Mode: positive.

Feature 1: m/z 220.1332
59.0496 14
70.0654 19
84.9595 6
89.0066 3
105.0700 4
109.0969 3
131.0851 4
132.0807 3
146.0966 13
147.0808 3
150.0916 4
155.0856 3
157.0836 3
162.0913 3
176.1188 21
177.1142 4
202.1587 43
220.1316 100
By mass alone: 150.0916 C9H12NO+, 146.0966 C10H12N+, 132.0807 C9H10N+, 131.0851 C10H11+, 105.0700 C8H9+, 70.0654 C4H8N+, 59.0496 C3H7O+. RT 3.1 min.

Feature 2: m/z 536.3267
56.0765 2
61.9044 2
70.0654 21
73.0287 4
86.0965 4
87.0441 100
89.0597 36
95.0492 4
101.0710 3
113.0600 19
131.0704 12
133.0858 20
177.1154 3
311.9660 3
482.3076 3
Ion formula probably C22H50NO13+. Estimated probability 0.84. RT 2.8 min.
Peaks:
73.0287: C3H5O2+
87.0441: C4H7O2+
89.0597: C4H9O2+
113.0600: C6H9O2+
131.0704: C6H11O3+
133.0858: C6H13O3+

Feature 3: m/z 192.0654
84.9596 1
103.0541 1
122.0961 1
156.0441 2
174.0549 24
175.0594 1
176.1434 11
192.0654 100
C10H10NO3+; most likely C10H9NO3 as [M+H]+. No structure assigned. Estimated probability 0.86. RT 2.8 min.
Possible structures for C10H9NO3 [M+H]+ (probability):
7-(1-hydroxyethenyl)-4H-1,4-benzoxazin-3-one, C=C(O)c1ccc2c(c1)OCC(=O)N2 (14%)
1-oxo-3,4-dihydro-2H-isoquinoline-8-carboxylic acid, O=C(O)c1cccc2c1C(=O)NCC2 (5%)
something else (81%)
Peaks:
156.0441: C10H6NO+ (loss of 2 H2O)
174.0549: C10H8NO2+ (loss of H2O)
192.0654: precursor

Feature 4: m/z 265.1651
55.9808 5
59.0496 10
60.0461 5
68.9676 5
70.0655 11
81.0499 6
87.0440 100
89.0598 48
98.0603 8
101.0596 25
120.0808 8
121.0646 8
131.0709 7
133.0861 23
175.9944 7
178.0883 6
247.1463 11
By mass alone: 133.0861 C6H13O3+, 131.0709 C6H11O3+, 120.0808 C8H10N+, 101.0596 C5H9O2+, 98.0603 C5H8NO+, 89.0598 C4H9O2+, 87.0440 C4H7O2+, 70.0655 C4H8N+, 59.0496 C3H7O+. RT 3.0 min.

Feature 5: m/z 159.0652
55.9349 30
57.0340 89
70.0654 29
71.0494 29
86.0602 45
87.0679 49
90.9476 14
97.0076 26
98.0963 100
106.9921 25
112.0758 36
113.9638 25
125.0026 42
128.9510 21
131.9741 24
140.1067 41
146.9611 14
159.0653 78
By mass alone: 86.0602 C4H8NO+, 71.0494 C4H7O+, 57.0340 C3H5O+. RT 3.0 min.

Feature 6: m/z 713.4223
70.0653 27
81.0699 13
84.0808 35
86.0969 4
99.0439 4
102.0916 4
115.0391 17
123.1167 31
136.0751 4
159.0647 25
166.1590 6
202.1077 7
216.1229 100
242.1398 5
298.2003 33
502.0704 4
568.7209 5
Ion formula probably C36H61N2O12+. Estimated probability 0.67. RT 3.2 min.
Peaks:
70.0653: C4H8N+
81.0699: C6H9+
84.0808: C5H10N+
115.0391: C5H7O3+
123.1167: C9H15+
159.0647: C7H11O4+
166.1590: C11H20N+
202.1077: C9H16NO4+
216.1229: C10H18NO4+
242.1398: C12H20NO4+
298.2003: C16H28NO4+

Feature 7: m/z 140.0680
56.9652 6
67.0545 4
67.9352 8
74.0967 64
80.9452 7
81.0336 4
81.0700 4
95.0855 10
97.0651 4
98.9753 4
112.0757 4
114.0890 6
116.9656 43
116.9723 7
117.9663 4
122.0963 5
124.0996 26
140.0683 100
Composition C5H11NNaO2+; not identified further. Another ion of the same compound would help confirm this. RT 3.2 min.

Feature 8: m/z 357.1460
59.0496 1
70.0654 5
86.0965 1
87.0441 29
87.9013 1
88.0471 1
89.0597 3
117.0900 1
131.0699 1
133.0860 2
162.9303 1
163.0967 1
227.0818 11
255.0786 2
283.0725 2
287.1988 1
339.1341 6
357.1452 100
By mass alone: 133.0860 C6H13O3+, 89.0597 C4H9O2+, 87.0441 C4H7O2+, 70.0654 C4H8N+. RT 2.9 min.

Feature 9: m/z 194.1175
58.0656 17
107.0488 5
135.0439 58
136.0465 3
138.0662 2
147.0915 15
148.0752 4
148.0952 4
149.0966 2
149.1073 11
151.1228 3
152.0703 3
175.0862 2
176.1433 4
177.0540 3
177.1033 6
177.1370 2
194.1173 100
C11H16NO2+; most likely C11H15NO2 as [M+H]+. No structure assigned. Estimated probability 0.84. RT 2.8 min.
Peaks:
58.0656: C3H8N+
107.0488: C7H7O+ (loss of C4H9NO)
135.0439: C8H7O2+ (loss of C3H9N)
148.0752: C9H10NO+ (loss of C2H6O)
152.0703: C8H10NO2+ (loss of C3H6)
194.1173: precursor

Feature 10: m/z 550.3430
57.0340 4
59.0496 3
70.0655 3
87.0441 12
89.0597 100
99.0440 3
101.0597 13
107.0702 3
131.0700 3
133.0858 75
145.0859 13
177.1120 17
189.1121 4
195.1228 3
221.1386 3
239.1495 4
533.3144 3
Tentatively OCCOCCOCCOCC(COCCOCCO)(COCCOCCO)COCCOCCO or a related isomer (C23H48O13, [M+NH4]+). Estimated probability 0.52. RT 2.8 min.
Peaks:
57.0340: C3H5O+
87.0441: C4H7O2+
89.0597: C4H9O2+
101.0597: C5H9O2+
133.0858: C6H13O3+
145.0859: C7H13O3+
177.1120: C8H17O4+
189.1121: C9H17O4+
239.1495: C10H23O6+

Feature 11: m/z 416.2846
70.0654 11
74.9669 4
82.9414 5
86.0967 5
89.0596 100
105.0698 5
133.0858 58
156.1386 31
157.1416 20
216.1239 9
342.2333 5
Composition C18H42NO9+; not identified further. This scan alone may not settle the call. Estimated probability 0.94. RT 3.1 min.
Peaks:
89.0596: C4H9O2+
105.0698: C8H9+
133.0858: C6H13O3+
156.1386: C9H18NO+
216.1239: C10H18NO4+

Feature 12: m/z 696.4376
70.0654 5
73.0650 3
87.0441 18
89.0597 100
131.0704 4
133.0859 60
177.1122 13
[M+NH4]+ of C30H62O16, probably HO-PEG15-OH, OCCOCCOCCOCCOCCOCCOCCOCCOCCOCCOCCOCCOCCOCCOCCO. Likely class: Organooxygen compounds. Estimated probability 0.89. RT 3.2 min.
Possible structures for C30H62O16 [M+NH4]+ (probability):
HO-PEG15-OH, OCCOCCOCCOCCOCCOCCOCCOCCOCCOCCOCCOCCOCCOCCOCCO (89%)
something else (11%)
Peaks:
87.0441: C4H7O2+
89.0597: C4H9O2+ (*CCOCCO)
131.0704: C6H11O3+
133.0859: C6H13O3+ (*CCOCCOCCO)
177.1122: C8H17O4+ (*CCOCCOCCOCCO)

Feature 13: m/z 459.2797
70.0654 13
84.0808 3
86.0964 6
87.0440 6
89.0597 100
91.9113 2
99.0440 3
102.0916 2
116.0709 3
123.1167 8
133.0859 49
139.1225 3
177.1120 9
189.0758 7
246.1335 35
By mass alone: 133.0859 C6H13O3+, 123.1167 C9H15+, 89.0597 C4H9O2+, 87.0440 C4H7O2+, 86.0964 C5H12N+, 70.0654 C4H8N+. RT 2.8 min.

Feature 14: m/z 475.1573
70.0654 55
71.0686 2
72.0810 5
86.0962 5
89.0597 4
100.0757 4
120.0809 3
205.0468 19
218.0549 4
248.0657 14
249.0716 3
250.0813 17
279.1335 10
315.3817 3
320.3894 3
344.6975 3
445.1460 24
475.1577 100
Mass differences fit CH2O to 445.1460. By mass alone: 100.0757 C5H10NO+, 89.0597 C4H9O2+, 86.0962 C5H12N+, 72.0810 C4H10N+, 70.0654 C4H8N+. RT 2.9 min.

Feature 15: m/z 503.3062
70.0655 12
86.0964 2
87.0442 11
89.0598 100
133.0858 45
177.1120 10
Tentative formulas, best first: C23H43N4O8+ 0.10. By mass alone: 133.0858 C6H13O3+, 89.0598 C4H9O2+, 87.0442 C4H7O2+, 70.0655 C4H8N+. RT 2.9 min.

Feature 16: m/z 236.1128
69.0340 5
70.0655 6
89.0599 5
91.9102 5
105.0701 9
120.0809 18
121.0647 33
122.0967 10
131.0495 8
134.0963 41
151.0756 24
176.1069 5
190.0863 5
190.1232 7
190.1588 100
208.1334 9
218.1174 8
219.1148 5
Composition C9H18NO6+; not identified further. This scan alone may not settle the call. RT 3.0 min.

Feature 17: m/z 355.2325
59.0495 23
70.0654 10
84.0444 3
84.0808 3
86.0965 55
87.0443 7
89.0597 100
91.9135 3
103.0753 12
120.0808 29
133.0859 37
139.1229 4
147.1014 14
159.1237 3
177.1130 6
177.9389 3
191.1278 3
By mass alone: 147.1014 C7H15O3+, 133.0859 C6H13O3+, 120.0808 C8H10N+, 103.0753 C5H11O2+, 89.0597 C4H9O2+, 87.0443 C4H7O2+, 86.0965 C5H12N+, 70.0654 C4H8N+, 59.0495 C3H7O+. RT 2.8 min.

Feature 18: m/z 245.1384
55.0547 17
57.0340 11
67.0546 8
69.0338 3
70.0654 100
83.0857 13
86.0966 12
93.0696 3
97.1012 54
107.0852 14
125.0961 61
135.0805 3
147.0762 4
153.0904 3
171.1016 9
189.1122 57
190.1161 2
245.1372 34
Mass differences fit C6H10O5 to 83.0857. By mass alone: 171.1016 C9H15O3+, 125.0961 C8H13O+, 107.0852 C8H11+, 97.1012 C7H13+, 86.0966 C5H12N+, 83.0857 C6H11+, 70.0654 C4H8N+, 67.0546 C5H7+, 57.0340 C3H5O+, 55.0547 C4H7+. RT 3.0 min.

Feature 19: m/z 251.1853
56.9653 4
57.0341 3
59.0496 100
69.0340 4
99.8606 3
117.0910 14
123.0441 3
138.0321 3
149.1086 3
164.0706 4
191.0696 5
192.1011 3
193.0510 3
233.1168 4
[M+H]+ of C12H26O5; best candidate, uncertain: Tetrapropylene glycol, CC(O)COC(C)COC(C)COC(C)CO. Likely class: Organooxygen compounds. Estimated probability 0.51. RT 3.0 min.
Possible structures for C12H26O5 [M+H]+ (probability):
Tetrapropylene glycol, CC(O)COC(C)COC(C)COC(C)CO (51%)
CC(O)COCC(C)OC(C)COCC(C)O (7%)
1-[2-[2-(2-hydroxypropoxy)propoxy]propoxy]propan-2-ol, CC(O)COCC(C)OCC(C)OCC(C)O (6%)
3-[3-[3-(3-hydroxypropoxy)propoxy]propoxy]propan-1-ol, OCCCOCCCOCCCOCCCO (4%)
something else (32%)
Peaks:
59.0496: C3H7O+
117.0910: C6H13O2+

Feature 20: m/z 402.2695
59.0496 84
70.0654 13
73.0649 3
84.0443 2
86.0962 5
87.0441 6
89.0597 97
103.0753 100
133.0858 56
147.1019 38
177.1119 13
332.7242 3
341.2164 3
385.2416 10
[M+NH4]+ of C17H36O9; best candidate, uncertain: COCCOCCOCCOCCOCCOCCOCCOCCO. Likely class: Organooxygen compounds. Estimated probability 0.70. RT 2.8 min.
Possible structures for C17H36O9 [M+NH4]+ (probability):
COCCOCCOCCOCCOCCOCCOCCOCCO (70%)
something else (30%)
Peaks:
59.0496: C3H7O+
87.0441: C4H7O2+
89.0597: C4H9O2+
103.0753: C5H11O2+
133.0858: C6H13O3+
147.1019: C7H15O3+
177.1119: C8H17O4+
385.2416: C17H37O9+ (loss of NH3)

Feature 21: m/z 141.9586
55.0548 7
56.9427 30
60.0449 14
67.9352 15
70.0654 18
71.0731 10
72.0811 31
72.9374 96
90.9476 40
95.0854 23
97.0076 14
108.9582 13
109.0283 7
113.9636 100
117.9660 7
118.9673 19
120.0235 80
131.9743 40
Reads as inorganic or metal-containing ion. Estimated probability 0.80. RT 3.0 min.

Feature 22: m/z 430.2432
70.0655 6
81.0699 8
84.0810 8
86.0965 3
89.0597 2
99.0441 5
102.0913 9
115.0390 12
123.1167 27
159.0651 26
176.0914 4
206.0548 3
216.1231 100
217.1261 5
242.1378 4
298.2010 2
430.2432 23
[M+H]+ of C21H35NO8, probably COC(=O)CCC(=O)OCCN1C(C)(C)CC(OC(=O)CCC(=O)OC)CC1(C)C. Likely class: Carboxylic acids and derivatives. Estimated probability 0.78. RT 3.1 min.
Possible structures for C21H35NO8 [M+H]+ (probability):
COC(=O)CCC(=O)OCCN1C(C)(C)CC(OC(=O)CCC(=O)OC)CC1(C)C (78%)
something else (22%)
Peaks:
70.0655: C4H8N+
81.0699: C6H9+
84.0810: C5H10N+ tetrahydropyridinium (piperidine type)
99.0441: C5H7O2+
102.0913: C5H12NO+
115.0390: C5H7O3+ (*C(=O)CCC(=O)OC)
123.1167: C9H15+
159.0651: C7H11O4+ (*CCOC(=O)CCC(=O)OC)
216.1231: C10H18NO4+
430.2432: precursor

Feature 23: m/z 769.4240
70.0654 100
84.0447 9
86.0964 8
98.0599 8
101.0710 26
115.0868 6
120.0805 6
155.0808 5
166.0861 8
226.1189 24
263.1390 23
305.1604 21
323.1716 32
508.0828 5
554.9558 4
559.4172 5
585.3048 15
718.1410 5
C38H57N8O9+; most likely C38H56N8O9 as [M+H]+. No structure assigned. Estimated probability 0.82. RT 3.2 min.
Peaks:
70.0654: C4H8N+
84.0447: C4H6NO+
86.0964: C5H12N+
98.0599: C5H8NO+
101.0710: C4H9N2O+
115.0868: C5H11N2O+
120.0805: C8H10N+
155.0808: C7H11N2O2+
166.0861: C9H12NO2+
226.1189: C10H16N3O3+
263.1390: C14H19N2O3+

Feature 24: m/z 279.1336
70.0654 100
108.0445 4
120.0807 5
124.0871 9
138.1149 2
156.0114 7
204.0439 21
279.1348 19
[M+H]+ of C14H18N2O4; probably prolyltyrosine, O=C(O)C(Cc1ccc(O)cc1)NC(=O)C1CCCN1 or a near isomer. Likely class: Carboxylic acids and derivatives. Estimated probability 0.72. RT 2.8 min.
Possible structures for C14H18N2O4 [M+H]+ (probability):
prolyltyrosine, O=C(O)C(Cc1ccc(O)cc1)NC(=O)C1CCCN1 (72%)
something else (28%)
Peaks:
70.0654: C4H8N+
120.0807: C8H10N+
279.1348: precursor

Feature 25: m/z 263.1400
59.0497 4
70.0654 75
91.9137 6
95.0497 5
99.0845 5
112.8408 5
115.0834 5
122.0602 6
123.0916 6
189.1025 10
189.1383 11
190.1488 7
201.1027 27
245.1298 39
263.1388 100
C14H19N2O3+; most likely C14H18N2O3 as [M+H]+. No structure assigned. This scan alone may not settle the call. Estimated probability 0.78. RT 3.0 min.
Possible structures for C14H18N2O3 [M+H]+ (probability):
Prolylyphenylalanine, O=C(O)C(Cc1ccccc1)NC(=O)C1CCCN1 (23%)
something else (77%)
Peaks:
59.0497: C3H7O+
70.0654: C4H8N+
95.0497: C6H7O+
122.0602: C7H8NO+
123.0916: C7H11N2+
189.1025: C11H13N2O+ (loss of C3H6O2)
189.1383: C12H17N2+ (loss of C2H2O3)
201.1027: C12H13N2O+ (loss of C2H6O2)
263.1388: precursor

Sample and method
Sample origin: Homo sapiens
Instrument: Q Exactive
Preparation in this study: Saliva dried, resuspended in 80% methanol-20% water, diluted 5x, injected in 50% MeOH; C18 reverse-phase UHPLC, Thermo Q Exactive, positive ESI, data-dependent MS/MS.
Material: saliva
Time: 19:00 h
Extract: 80% methanol
Study: SEED - Saliva Dataset
